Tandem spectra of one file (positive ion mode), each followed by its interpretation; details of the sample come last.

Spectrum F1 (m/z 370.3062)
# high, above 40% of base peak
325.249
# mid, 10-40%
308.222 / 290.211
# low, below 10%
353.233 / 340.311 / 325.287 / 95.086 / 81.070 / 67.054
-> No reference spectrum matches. Candidate ion formulas, none certain: C20H40N3O3+ (57% of fragment height). Top candidate: [M+H]+ of C20H39N3O3. If C20H40N3O3+: peaks explained: 325.249 C18H33N2O3+, 81.070 C6H9+, 67.054 C5H7+. Losses from the precursor: C2H7N to 325.249. RT 16.0 min.

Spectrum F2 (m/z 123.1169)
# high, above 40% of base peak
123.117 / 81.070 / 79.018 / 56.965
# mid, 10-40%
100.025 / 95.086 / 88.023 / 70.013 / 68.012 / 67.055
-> Ion formula C9H15+; adduct and structure open. RT 15.4 min.

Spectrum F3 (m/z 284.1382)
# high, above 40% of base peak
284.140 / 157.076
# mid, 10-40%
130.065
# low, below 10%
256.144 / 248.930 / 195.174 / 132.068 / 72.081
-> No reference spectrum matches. Formula: undetermined. Losses from the precursor: CO to 256.144. Small ions: 157.076 C10H9N2+, 130.065 C9H8N+. RT 16.0 min.

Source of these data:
Species: Camellia sinensis
MS platform: Thermo Q-Exactive Focus
Run details: material: dark tea leaves
Study: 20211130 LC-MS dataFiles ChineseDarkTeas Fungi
Keywords: Chinese dark teas, fungi
